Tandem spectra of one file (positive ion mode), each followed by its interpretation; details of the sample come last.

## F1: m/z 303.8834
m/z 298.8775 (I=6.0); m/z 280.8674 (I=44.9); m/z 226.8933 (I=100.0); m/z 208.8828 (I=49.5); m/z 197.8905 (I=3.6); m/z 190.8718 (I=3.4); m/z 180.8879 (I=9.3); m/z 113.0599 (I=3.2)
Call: Reads as inorganic or metal-containing ion. Observed at 131 s.

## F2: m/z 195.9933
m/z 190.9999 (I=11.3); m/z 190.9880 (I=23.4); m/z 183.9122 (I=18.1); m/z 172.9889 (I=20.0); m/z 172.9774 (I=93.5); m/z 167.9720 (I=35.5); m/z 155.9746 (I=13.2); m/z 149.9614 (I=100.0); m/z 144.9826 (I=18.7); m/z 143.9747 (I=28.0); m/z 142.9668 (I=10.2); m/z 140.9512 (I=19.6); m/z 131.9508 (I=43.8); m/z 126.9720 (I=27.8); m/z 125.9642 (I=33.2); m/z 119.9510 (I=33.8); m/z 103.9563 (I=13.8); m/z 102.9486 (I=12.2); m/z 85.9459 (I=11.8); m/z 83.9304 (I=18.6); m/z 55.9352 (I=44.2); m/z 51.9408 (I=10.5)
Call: Reads as inorganic or metal-containing ion. Observed at 133 s.

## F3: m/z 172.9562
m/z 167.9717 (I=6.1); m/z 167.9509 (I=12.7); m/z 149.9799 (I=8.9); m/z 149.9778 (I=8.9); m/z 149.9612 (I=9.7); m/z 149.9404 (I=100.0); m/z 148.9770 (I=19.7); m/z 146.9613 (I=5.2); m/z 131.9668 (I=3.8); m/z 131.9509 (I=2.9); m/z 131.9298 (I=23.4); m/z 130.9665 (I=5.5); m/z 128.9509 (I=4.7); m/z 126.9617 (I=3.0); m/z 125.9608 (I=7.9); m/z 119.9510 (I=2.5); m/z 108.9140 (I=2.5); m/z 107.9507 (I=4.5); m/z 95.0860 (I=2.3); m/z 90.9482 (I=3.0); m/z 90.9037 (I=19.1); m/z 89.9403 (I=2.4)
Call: Reads as inorganic or metal-containing ion. Observed at 136 s.

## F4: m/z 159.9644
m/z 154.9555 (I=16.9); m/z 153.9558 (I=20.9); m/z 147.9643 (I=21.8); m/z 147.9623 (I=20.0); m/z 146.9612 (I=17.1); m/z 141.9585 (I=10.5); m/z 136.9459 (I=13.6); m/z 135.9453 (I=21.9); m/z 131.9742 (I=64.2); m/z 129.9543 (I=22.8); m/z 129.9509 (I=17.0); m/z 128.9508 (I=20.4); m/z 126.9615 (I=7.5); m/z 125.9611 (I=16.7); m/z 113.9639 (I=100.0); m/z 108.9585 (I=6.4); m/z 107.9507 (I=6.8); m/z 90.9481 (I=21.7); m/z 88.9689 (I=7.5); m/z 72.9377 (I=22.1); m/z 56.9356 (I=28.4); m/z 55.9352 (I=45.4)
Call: Reads as inorganic or metal-containing ion. Observed at 136 s.

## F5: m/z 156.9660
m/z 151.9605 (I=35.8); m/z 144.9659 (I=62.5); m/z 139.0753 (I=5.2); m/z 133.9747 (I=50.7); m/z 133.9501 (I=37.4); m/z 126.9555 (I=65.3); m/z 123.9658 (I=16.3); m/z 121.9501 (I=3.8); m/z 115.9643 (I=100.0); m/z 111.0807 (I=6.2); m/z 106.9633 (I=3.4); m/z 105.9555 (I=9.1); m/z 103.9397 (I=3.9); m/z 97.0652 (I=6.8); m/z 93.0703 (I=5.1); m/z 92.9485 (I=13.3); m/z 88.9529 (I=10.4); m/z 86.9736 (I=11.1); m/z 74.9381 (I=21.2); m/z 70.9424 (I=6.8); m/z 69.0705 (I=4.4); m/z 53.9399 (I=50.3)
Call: Reads as inorganic or metal-containing ion. Observed at 141 s.

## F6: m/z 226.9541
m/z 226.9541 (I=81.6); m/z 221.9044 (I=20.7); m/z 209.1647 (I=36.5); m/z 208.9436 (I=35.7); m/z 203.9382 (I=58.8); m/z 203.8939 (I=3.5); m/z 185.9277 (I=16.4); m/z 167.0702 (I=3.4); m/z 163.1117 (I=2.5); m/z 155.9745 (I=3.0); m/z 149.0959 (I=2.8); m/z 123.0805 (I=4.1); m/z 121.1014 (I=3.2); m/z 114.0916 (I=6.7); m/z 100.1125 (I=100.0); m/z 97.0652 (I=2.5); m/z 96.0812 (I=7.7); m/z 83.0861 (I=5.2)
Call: Likely iron adduct ion: FeC3H9NO5S+. A better scan would help confirm this. Observed at 142 s.

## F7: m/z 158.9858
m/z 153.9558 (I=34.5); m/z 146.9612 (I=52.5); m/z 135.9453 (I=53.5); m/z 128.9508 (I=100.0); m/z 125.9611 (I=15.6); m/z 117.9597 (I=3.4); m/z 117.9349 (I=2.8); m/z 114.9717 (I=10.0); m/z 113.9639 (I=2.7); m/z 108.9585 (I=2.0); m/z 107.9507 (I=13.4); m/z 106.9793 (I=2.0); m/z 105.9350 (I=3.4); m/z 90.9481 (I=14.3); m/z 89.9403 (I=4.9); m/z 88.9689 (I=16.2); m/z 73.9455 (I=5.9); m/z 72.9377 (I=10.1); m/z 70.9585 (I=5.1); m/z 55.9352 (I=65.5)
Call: Reads as inorganic or metal-containing ion. Observed at 148 s.

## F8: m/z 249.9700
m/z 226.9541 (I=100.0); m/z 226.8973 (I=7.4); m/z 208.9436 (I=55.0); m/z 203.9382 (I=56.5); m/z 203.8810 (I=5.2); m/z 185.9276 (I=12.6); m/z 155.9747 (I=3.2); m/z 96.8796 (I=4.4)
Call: Reads as inorganic or metal-containing ion. Observed at 150 s.

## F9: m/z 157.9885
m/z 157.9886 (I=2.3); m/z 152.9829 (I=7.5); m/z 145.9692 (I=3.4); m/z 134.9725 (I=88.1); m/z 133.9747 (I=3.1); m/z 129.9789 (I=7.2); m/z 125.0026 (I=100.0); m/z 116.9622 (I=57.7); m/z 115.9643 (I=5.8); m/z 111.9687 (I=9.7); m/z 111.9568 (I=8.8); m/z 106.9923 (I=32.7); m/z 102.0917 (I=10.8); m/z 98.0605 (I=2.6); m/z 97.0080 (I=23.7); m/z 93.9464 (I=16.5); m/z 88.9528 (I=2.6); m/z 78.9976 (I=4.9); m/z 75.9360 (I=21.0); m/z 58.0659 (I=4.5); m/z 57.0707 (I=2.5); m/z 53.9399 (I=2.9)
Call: Reads as inorganic or metal-containing ion. Observed at 150 s.

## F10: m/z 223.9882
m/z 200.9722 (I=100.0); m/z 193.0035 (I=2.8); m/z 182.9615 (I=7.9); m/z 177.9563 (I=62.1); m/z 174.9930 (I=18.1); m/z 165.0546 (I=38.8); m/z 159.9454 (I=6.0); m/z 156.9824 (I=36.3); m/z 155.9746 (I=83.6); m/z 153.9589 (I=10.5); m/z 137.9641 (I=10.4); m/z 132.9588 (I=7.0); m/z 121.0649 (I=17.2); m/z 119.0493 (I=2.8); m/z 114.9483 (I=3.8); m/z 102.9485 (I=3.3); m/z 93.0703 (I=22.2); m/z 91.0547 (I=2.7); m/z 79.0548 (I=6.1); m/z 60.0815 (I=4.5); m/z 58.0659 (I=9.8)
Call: Reads as inorganic or metal-containing ion. Observed at 151 s.

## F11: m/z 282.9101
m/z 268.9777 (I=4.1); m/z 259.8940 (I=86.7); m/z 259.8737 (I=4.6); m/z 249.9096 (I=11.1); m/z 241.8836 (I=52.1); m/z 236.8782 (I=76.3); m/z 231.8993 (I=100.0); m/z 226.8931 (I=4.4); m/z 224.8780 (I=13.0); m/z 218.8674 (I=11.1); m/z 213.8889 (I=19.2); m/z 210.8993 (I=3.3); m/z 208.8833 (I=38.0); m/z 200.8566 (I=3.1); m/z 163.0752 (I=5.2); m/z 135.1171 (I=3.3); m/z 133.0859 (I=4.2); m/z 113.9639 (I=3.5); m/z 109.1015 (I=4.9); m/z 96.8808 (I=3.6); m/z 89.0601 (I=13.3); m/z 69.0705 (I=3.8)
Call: Reads as inorganic or metal-containing ion. Observed at 153 s.

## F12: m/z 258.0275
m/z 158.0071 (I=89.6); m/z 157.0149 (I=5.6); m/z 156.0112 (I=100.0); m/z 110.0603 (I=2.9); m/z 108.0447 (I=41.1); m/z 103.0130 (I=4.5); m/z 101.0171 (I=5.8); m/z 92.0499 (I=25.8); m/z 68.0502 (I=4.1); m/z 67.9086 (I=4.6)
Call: [M+H]+ of C9H9N3O2S2, probably Sulfathiazole, Nc1ccc(S(=O)(=O)Nc2nccs2)cc1. Likely class: Benzene and substituted derivatives. What was isolated is the M+2 isotope of that ion. Observed at 155 s.

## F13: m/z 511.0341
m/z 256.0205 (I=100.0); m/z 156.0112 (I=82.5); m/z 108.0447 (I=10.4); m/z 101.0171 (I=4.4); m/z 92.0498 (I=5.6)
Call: Possibly a dimer of the ion at 256.0205. Observed at 155 s.

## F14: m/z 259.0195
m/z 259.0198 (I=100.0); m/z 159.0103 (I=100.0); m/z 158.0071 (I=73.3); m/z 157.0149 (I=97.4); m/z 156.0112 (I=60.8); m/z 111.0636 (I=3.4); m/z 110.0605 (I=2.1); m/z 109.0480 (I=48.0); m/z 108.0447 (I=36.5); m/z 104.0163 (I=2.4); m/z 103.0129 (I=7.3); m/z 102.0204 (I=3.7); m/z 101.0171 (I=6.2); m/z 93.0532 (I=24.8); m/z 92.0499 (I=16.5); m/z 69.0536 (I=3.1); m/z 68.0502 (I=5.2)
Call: Not annotated. Observed at 155 s.

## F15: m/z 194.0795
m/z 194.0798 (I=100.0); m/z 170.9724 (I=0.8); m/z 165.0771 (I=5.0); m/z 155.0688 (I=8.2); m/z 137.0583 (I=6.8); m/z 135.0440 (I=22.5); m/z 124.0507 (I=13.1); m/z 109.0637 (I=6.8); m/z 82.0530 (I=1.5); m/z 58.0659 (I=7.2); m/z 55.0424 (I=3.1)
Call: Not annotated. Observed at 155 s.

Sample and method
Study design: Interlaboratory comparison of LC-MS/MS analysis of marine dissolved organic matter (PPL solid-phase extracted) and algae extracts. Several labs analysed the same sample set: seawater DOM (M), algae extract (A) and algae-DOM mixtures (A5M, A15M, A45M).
Sample: run type: pooled QC; method: laboratory 9
Study: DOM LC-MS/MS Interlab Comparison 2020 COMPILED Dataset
